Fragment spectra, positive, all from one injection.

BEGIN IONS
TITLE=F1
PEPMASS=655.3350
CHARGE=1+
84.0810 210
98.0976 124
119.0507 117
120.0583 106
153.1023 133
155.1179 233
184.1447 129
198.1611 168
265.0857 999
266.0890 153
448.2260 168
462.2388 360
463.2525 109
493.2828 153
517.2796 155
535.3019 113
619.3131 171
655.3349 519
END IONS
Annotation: Ion formula probably C34H47N4O9+. tR 134 s.
Peak formulas, by exact mass: 84.0810 C5H10N+; 153.1023 C8H13N2O+; 155.1179 C8H15N2O+; 184.1447 C9H18N3O+; 198.1611 C10H20N3O+; 265.0857 C17H13O3+; 448.2260 C31H30NO2+; 462.2388 C27H32N3O4+; 535.3019 C28H43N2O8+; 619.3131 C34H43N4O7+; 655.3349 C34H47N4O9+ precursor

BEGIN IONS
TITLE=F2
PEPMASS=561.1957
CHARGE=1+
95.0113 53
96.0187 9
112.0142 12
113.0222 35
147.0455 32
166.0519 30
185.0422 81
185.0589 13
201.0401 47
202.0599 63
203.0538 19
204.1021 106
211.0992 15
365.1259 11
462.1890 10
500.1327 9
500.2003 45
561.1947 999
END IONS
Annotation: Ion formula probably C26H34NaO12+. tR 135 s.
Peak formulas, by exact mass: 95.0113 C3H4NaO2+; 185.0422 C6H10NaO5+; 201.0401 C8H9O6+; 202.0599 C10H11NaO3+•; 500.2003 C25H33NaO9+•; 561.1947 C26H34NaO12+ precursor

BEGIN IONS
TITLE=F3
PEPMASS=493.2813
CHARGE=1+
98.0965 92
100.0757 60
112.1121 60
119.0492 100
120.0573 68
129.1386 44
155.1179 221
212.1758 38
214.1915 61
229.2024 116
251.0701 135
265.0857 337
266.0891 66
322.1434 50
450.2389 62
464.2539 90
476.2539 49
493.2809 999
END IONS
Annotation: Tentatively O=C1C2c3cc(ccc3OC2c2ccc(O)cc2)C2CC(O)=NCCCN1CCCCNCCCN2 or a related isomer (C28H36N4O4, [M+H]+). Class: 2-arylbenzofuran flavonoids. tR 136 s.
Peak formulas, by exact mass: 98.0965 C6H12N+; 100.0757 C5H10NO+; 112.1121 C7H14N+; 119.0492 C8H7O+; 120.0573 C8H8O+•; 129.1386 C7H17N2+; 155.1179 C8H15N2O+; 212.1758 C11H22N3O+; 214.1915 C11H24N3O+; 229.2024 C11H25N4O+; 251.0701 C16H11O3+; 265.0857 C17H13O3+; 322.1434 C20H20NO3+; 450.2389 C26H32N3O4+; 464.2539 C27H34N3O4+; 476.2539 C28H34N3O4+; 493.2809 C28H37N4O4+ precursor
Candidates for C28H36N4O4 [M+H]+, with the chance of each: 35% O=C1C2c3cc(ccc3OC2c2ccc(O)cc2)C2CC(O)=NCCCN1CCCCNCCCN2; 12% O=C1CC2NCCCNCCCCN(CCCN1)C(=O)C=Cc1ccc(O)c(c1)Oc1ccc2cc1; 11% O=C1CC2NCCCNCCCCN(CCCN1)C(=O)C1c3c(cccc32)OC1c1ccc(O)cc1; 6% O=C1CC2NCCCCNCCCN(CCCN1)C(=O)C1c3cc2ccc3OC1c1ccc(O)cc1; 36% not listed

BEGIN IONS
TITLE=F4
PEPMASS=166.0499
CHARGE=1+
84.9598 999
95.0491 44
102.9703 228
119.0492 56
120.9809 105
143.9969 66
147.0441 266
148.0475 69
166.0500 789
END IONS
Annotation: Likely calcium adduct ion: CaC2H12N3O3+. tR 137 s.

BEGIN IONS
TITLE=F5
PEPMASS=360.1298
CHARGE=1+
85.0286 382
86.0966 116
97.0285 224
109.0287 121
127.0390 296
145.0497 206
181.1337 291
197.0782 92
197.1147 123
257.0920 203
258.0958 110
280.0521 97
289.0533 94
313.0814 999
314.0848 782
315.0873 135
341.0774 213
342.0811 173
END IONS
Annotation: Ion formula C15H22NO9+; adduct and structure open. This scan alone may not settle the call. tR 137 s.

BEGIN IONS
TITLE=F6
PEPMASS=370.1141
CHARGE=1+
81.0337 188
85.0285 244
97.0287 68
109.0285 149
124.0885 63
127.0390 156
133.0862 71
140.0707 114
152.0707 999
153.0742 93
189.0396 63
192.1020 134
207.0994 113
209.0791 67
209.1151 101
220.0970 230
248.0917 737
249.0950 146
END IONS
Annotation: Ion formula probably C16H20NO9+. tR 138 s.
Peak formulas, by exact mass: 81.0337 C5H5O+; 85.0285 C4H5O2+; 97.0287 C5H5O2+; 109.0285 C6H5O2+; 127.0390 C6H7O3+; 133.0862 C6H13O3+; 140.0707 C7H10NO2+; 152.0707 C8H10NO2+; 189.0396 C7H9O6+; 192.1020 C11H14NO2+; 220.0970 C12H14NO3+; 248.0917 C13H14NO4+

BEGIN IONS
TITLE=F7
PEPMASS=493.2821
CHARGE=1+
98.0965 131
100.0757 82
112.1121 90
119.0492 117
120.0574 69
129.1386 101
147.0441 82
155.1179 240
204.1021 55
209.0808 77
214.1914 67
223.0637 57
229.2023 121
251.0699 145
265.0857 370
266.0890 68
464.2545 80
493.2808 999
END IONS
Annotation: Tentatively O=C1C2c3cc(ccc3OC2c2ccc(O)cc2)C2CC(O)=NCCCN1CCCCNCCCN2 or a related isomer (C28H36N4O4, [M+H]+). tR 145 s.
Peak formulas, by exact mass: 98.0965 C6H12N+; 100.0757 C5H10NO+; 112.1121 C7H14N+; 119.0492 C8H7O+; 120.0574 C8H8O+•; 129.1386 C7H17N2+; 147.0441 C9H7O2+; 155.1179 C8H15N2O+; 204.1021 C12H14NO2+; 209.0808 C11H13O4+; 214.1914 C11H24N3O+; 223.0637 C14H9NO2+•; 229.2023 C11H25N4O+; 251.0699 C16H11O3+; 265.0857 C17H13O3+; 464.2545 C27H34N3O4+; 493.2808 C28H37N4O4+ precursor
Candidates for C28H36N4O4 [M+H]+, with the chance of each: 35% O=C1C2c3cc(ccc3OC2c2ccc(O)cc2)C2CC(O)=NCCCN1CCCCNCCCN2; 12% O=C1CC2NCCCNCCCCN(CCCN1)C(=O)C=Cc1ccc(O)c(c1)Oc1ccc2cc1; 11% O=C1CC2NCCCNCCCCN(CCCN1)C(=O)C1c3c(cccc32)OC1c1ccc(O)cc1; 6% O=C1CC2NCCCCNCCCN(CCCN1)C(=O)C1c3cc2ccc3OC1c1ccc(O)cc1; 36% not listed

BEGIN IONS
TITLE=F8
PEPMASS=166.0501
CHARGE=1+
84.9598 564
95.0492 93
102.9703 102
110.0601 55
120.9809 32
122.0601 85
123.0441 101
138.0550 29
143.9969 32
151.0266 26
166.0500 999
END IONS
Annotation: Ion formula C8H8NO3+; adduct and structure open. Possibly formed in the source. tR 147 s.

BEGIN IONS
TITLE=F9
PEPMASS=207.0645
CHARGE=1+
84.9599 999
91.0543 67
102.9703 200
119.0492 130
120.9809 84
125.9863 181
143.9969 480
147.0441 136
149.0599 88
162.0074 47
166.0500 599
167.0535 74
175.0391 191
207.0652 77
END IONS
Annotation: Likely calcium adduct ion: CaC5H15N2O4+. tR 149 s.

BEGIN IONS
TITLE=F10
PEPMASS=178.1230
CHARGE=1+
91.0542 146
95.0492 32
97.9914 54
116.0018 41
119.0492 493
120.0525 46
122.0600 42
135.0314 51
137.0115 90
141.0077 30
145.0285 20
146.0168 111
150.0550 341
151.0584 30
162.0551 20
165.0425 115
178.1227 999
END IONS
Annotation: Ion formula C11H16NO+; adduct and structure open. tR 149 s.

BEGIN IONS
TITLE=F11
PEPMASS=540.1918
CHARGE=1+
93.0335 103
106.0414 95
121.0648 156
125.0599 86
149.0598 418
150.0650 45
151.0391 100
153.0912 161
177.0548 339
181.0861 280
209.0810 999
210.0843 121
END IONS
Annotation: By mass alone: 125.0599 C7H9O2+, 121.0648 C8H9O+, 93.0335 C6H5O+. tR 149 s.

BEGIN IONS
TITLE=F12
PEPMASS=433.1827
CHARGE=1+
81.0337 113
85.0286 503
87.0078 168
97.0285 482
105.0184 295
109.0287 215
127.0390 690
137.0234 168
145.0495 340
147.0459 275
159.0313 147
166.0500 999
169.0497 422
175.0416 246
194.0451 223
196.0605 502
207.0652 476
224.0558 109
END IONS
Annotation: Ion C18H29N2O10+, likely [M+NH4]+ of C18H25NO10; structure open. This scan alone may not settle the call. tR 150 s.
Peak formulas, by exact mass: 81.0337 C5H5O+; 85.0286 C4H5O2+; 87.0078 C3H3O3+; 97.0285 C5H5O2+; 105.0184 C3H5O4+; 109.0287 C6H5O2+; 127.0390 C6H7O3+; 137.0234 C7H5O3+; 145.0495 C6H9O4+; 159.0313 C9H5NO2+•; 166.0500 C8H8NO3+; 169.0497 C8H9O4+; 194.0451 C9H8NO4+; 196.0605 C9H10NO4+; 207.0652 C11H11O4+; 224.0558 C10H10NO5+

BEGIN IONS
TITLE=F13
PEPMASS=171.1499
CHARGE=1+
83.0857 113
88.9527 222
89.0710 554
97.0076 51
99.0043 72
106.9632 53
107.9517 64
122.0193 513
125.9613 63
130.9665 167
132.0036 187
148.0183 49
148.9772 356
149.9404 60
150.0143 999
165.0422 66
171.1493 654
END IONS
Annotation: Ion formula probably C9H19N2O+. Possibly formed in the source. Much of the strong signal is not assigned to this ion. tR 158 s.

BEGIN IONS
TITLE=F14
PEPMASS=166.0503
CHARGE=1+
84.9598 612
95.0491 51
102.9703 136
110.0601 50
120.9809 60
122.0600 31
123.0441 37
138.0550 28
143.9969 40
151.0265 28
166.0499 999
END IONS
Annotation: Likely calcium adduct ion: CaC2H12N3O3+. tR 159 s.

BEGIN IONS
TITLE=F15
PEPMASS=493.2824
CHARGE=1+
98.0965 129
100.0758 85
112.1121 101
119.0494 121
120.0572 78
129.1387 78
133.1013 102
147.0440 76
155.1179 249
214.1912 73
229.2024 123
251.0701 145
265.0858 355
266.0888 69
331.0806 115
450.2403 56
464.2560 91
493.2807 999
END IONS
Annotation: Tentatively O=C1C2c3cc(ccc3OC2c2ccc(O)cc2)C2CC(O)=NCCCN1CCCCNCCCN2 or a related isomer (C28H36N4O4, [M+H]+). tR 160 s.
Peak formulas, by exact mass: 98.0965 C6H12N+; 100.0758 C5H10NO+; 112.1121 C7H14N+; 119.0494 C8H7O+; 120.0572 C8H8O+•; 129.1387 C7H17N2+; 133.1013 C10H13+; 147.0440 C9H7O2+; 155.1179 C8H15N2O+; 214.1912 C11H24N3O+; 229.2024 C11H25N4O+; 251.0701 C16H11O3+; 265.0858 C17H13O3+; 450.2403 C26H32N3O4+; 464.2560 C27H34N3O4+; 493.2807 C28H37N4O4+ precursor
Candidates for C28H36N4O4 [M+H]+, with the chance of each: 35% O=C1C2c3cc(ccc3OC2c2ccc(O)cc2)C2CC(O)=NCCCN1CCCCNCCCN2; 12% O=C1CC2NCCCNCCCCN(CCCN1)C(=O)C=Cc1ccc(O)c(c1)Oc1ccc2cc1; 11% O=C1CC2NCCCNCCCCN(CCCN1)C(=O)C1c3c(cccc32)OC1c1ccc(O)cc1; 6% O=C1CC2NCCCCNCCCN(CCCN1)C(=O)C1c3cc2ccc3OC1c1ccc(O)cc1; 36% not listed

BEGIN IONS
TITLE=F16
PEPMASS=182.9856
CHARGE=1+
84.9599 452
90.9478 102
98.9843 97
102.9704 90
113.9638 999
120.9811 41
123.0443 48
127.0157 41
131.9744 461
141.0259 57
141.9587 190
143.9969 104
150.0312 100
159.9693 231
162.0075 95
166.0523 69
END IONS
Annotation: Reads as inorganic or metal-containing ion. tR 162 s.

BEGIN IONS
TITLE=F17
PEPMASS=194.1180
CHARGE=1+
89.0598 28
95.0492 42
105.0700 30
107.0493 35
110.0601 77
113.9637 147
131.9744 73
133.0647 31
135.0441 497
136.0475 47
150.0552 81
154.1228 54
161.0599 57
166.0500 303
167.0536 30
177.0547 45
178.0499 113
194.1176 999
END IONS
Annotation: Ion C11H16NO2+, likely [M+H]+ of C11H15NO2; structure open. tR 163 s.
Peak formulas, by exact mass: 95.0492 C6H7O+; 105.0700 C8H9+; 107.0493 C7H7O+; 110.0601 C6H8NO+; 133.0647 C9H9O+; 135.0441 C8H7O2+; 150.0552 C8H8NO2+; 194.1176 C11H16NO2+ precursor

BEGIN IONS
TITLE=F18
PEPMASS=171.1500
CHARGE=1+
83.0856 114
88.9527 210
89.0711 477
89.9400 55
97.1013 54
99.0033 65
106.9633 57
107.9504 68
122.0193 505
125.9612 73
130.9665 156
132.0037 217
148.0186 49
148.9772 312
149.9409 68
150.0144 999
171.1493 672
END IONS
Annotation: Ion formula probably C9H19N2O+. Possibly formed in the source. Much of the strong signal is not assigned to this ion. tR 164 s.

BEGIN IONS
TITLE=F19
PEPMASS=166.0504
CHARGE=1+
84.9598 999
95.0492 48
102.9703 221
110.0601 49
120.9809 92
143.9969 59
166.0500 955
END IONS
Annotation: Likely calcium adduct ion: CaC2H12N3O3+. tR 165 s.

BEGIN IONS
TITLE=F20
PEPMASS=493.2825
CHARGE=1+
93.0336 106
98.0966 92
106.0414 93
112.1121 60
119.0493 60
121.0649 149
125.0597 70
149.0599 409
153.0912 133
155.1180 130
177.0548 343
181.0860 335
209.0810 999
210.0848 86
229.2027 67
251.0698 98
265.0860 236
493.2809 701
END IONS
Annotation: Ion C28H37N4O4+, likely [M+H]+ of C28H36N4O4; structure open. This scan alone may not settle the call. tR 166 s.
Peak formulas, by exact mass: 93.0336 C6H5O+; 98.0966 C6H12N+; 112.1121 C7H14N+; 119.0493 C8H7O+; 121.0649 C8H9O+; 125.0597 C7H9O2+; 149.0599 C9H9O2+; 153.0912 C9H13O2+; 155.1180 C8H15N2O+; 177.0548 C10H9O3+; 181.0860 C10H13O3+; 209.0810 C11H13O4+; 229.2027 C11H25N4O+; 251.0698 C16H11O3+; 265.0860 C17H13O3+; 493.2809 C28H37N4O4+ precursor
Candidates for C28H36N4O4 [M+H]+, with the chance of each: 28% O=C1C2c3cc(ccc3OC2c2ccc(O)cc2)C2CC(O)=NCCCN1CCCCNCCCN2; 10% O=C1CC2NCCCNCCCCN(CCCN1)C(=O)C=Cc1ccc(O)c(c1)Oc1ccc2cc1; 9% O=C1CC2NCCCNCCCCN(CCCN1)C(=O)C1c3c(cccc32)OC1c1ccc(O)cc1; 5% O=C1CC2NCCCCNCCCN(CCCN1)C(=O)C1c3cc2ccc3OC1c1ccc(O)cc1; 48% not listed

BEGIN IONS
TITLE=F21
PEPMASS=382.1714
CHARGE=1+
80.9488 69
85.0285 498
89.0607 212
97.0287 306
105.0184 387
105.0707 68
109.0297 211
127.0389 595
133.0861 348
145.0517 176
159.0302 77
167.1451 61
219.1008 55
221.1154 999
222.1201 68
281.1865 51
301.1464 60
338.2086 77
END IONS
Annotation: Ion C15H28NO10+, likely [M+NH4]+ of C15H24O10; structure open. tR 166 s.
Peak formulas, by exact mass: 85.0285 C4H5O2+; 89.0607 C4H9O2+; 97.0287 C5H5O2+; 105.0184 C3H5O4+; 105.0707 C8H9+; 127.0389 C6H7O3+; 133.0861 C6H13O3+; 219.1008 C13H15O3+

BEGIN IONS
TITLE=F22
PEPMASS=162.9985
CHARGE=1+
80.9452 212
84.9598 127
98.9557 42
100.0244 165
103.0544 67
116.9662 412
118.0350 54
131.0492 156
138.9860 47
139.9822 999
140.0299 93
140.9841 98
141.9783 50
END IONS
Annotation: Reads as inorganic or metal-containing ion. tR 168 s.

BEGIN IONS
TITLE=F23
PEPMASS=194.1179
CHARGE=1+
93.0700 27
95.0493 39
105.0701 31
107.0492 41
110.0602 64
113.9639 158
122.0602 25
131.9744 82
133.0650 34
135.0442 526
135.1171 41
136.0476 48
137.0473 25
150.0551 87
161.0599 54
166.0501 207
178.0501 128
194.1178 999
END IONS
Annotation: Ion C11H16NO2+, likely [M+H]+ of C11H15NO2; structure open. tR 169 s.
Peak formulas, by exact mass: 93.0700 C7H9+; 95.0493 C6H7O+; 105.0701 C8H9+; 107.0492 C7H7O+; 110.0602 C6H8NO+; 122.0602 C7H8NO+; 133.0650 C9H9O+; 135.0442 C8H7O2+; 135.1171 C10H15+; 150.0551 C8H8NO2+; 194.1178 C11H16NO2+ precursor

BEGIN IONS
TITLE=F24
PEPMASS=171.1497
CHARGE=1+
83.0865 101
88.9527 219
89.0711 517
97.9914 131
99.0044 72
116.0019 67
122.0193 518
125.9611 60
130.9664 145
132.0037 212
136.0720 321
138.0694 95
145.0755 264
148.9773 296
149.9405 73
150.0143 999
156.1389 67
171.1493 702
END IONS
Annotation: Ion formula probably C9H19N2O+. This spectrum alone may not be enough to confirm it. Much of the strong signal is not assigned to this ion. tR 170 s.

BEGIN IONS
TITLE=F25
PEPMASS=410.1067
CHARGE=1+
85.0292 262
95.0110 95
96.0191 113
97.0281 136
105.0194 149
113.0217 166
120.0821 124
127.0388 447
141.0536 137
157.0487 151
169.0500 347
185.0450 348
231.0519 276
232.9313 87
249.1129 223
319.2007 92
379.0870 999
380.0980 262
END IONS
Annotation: By mass alone: 96.0191 C3H2N3O+, 85.0292 C4H5O2+. tR 170 s.

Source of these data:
Organism: Zea mays
Instrument: Q-Exactive
Preparation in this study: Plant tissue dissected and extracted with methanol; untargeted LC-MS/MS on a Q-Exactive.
Extract: methanol
Material: corn plant tissue
Treatment: untreated control
Data set: Corn-Bacillus Interaction V
